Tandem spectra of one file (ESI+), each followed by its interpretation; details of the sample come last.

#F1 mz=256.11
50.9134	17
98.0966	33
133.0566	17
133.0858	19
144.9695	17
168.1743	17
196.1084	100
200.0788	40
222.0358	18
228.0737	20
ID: Fragments with one fitting formula: 98.0966 C6H12N+. No formula scored well. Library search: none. Retention time: 2.1 min.

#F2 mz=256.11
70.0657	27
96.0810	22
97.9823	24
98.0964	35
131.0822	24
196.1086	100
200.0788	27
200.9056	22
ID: Fragments with one fitting formula: 98.0964 C6H12N+, 96.0810 C6H10N+, 70.0657 C4H8N+. Commonly read as 70.0657 (proline immonium), though other structures fit. No formula scored well. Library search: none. Retention time: 2.2 min.

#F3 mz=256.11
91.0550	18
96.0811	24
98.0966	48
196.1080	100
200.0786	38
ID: Fragments with one fitting formula: 98.0966 C6H12N+, 96.0811 C6H10N+, 91.0550 C7H7+. Commonly read as 91.0550 (benzyl or tropylium), though other structures fit. No formula scored well. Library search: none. Retention time: 2.2 min.

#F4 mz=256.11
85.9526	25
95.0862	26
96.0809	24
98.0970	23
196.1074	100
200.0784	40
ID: Fragments with one fitting formula: 98.0970 C6H12N+, 96.0809 C6H10N+, 95.0862 C7H11+. No formula scored well. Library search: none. Retention time: 2.2 min.

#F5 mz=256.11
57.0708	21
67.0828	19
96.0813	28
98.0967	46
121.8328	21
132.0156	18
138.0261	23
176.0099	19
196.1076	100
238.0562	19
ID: Fragments with one fitting formula: 98.0967 C6H12N+, 96.0813 C6H10N+, 57.0708 C4H9+. No formula scored well. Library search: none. Retention time: 2.2 min.

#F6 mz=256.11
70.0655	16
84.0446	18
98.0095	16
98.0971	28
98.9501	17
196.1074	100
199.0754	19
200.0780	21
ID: Fragments with one fitting formula: 98.0971 C6H12N+, 84.0446 C4H6NO+, 70.0655 C4H8N+. Commonly read as 84.0446 (glutamate or glutamine fragment), 70.0655 (proline immonium), though other structures fit. No formula scored well. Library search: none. Retention time: 2.2 min.

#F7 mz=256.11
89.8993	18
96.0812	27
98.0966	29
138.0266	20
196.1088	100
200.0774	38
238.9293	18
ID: Fragments with one fitting formula: 98.0966 C6H12N+, 96.0812 C6H10N+. No formula scored well. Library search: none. Retention time: 2.2 min.

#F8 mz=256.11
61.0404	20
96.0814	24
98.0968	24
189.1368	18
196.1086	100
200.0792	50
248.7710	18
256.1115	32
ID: Fragments with one fitting formula: 98.0968 C6H12N+, 96.0814 C6H10N+. No formula scored well. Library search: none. Retention time: 2.2 min.

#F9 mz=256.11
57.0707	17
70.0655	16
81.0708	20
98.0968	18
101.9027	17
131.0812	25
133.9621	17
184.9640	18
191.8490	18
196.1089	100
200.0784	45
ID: Fragments with one fitting formula: 131.0812 C5H11N2O2+, 98.0968 C6H12N+, 81.0708 C6H9+, 70.0655 C4H8N+, 57.0707 C4H9+. Commonly read as 70.0655 (proline immonium), though other structures fit. No formula scored well. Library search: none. Retention time: 2.2 min.

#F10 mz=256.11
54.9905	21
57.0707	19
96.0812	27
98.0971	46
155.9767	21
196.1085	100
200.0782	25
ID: Fragments with one fitting formula: 98.0971 C6H12N+, 96.0812 C6H10N+, 57.0707 C4H9+. No formula scored well. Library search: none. Retention time: 2.2 min.

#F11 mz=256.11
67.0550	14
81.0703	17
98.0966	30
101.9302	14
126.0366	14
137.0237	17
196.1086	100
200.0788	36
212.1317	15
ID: Fragments with one fitting formula: 98.0966 C6H12N+, 81.0703 C6H9+, 67.0550 C5H7+. No formula scored well. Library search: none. Retention time: 2.3 min.

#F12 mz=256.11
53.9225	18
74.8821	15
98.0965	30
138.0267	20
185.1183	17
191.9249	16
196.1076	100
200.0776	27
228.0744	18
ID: Fragments with one fitting formula: 98.0965 C6H12N+. No formula scored well. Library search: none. Retention time: 2.3 min.

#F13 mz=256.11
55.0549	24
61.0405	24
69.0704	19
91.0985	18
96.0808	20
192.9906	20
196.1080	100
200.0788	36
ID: Fragments with one fitting formula: 96.0808 C6H10N+, 69.0704 C5H9+, 55.0549 C4H7+. No formula scored well. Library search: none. Retention time: 2.3 min.

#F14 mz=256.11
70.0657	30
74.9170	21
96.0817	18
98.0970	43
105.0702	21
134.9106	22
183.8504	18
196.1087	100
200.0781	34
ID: Fragments with one fitting formula: 105.0702 C8H9+, 98.0970 C6H12N+, 96.0817 C6H10N+, 70.0657 C4H8N+. Commonly read as 70.0657 (proline immonium), though other structures fit. No formula scored well. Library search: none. Retention time: 2.3 min.

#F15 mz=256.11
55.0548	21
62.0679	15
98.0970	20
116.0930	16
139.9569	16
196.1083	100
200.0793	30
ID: Fragments with one fitting formula: 98.0970 C6H12N+, 55.0548 C4H7+. No formula scored well. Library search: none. Retention time: 2.3 min.

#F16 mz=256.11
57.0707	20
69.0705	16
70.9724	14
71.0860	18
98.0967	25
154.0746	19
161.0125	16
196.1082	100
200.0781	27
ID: Fragments with one fitting formula: 98.0967 C6H12N+, 71.0860 C5H11+, 69.0705 C5H9+, 57.0707 C4H9+. No formula scored well. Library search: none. Retention time: 2.3 min.

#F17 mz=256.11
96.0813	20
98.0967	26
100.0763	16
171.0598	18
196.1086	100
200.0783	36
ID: Fragments with one fitting formula: 98.0967 C6H12N+, 96.0813 C6H10N+. No formula scored well. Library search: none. Retention time: 2.3 min.

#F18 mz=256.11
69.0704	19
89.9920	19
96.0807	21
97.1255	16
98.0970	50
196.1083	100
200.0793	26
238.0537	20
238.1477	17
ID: Fragments with one fitting formula: 98.0970 C6H12N+, 96.0807 C6H10N+, 69.0704 C5H9+. No formula scored well. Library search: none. Retention time: 2.4 min.

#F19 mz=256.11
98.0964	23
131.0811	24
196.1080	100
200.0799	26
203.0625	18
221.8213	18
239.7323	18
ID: Fragments with one fitting formula: 131.0811 C5H11N2O2+, 98.0964 C6H12N+. No formula scored well. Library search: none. Retention time: 2.4 min.

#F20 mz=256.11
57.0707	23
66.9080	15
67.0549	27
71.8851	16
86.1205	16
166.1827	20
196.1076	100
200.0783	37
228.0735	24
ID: Fragments with one fitting formula: 67.0549 C5H7+, 57.0707 C4H9+. No formula scored well. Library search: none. Retention time: 2.4 min.

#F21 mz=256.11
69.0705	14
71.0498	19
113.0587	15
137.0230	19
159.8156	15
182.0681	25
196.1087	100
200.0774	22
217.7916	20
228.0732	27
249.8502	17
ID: Fragments with one fitting formula: 71.0498 C4H7O+, 69.0705 C5H9+. No formula scored well. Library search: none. Retention time: 2.4 min.

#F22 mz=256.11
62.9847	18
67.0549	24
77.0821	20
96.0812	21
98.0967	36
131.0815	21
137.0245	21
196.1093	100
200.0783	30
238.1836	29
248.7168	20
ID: Fragments with one fitting formula: 98.0967 C6H12N+, 96.0812 C6H10N+, 67.0549 C5H7+. No formula scored well. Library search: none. Retention time: 2.4 min.

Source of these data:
Instrument: Q Exactive Plus
Preparation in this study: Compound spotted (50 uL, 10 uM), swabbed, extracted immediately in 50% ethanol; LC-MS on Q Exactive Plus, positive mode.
Run type: pooled QC
Method: positive mode, Q Exactive Plus
Project: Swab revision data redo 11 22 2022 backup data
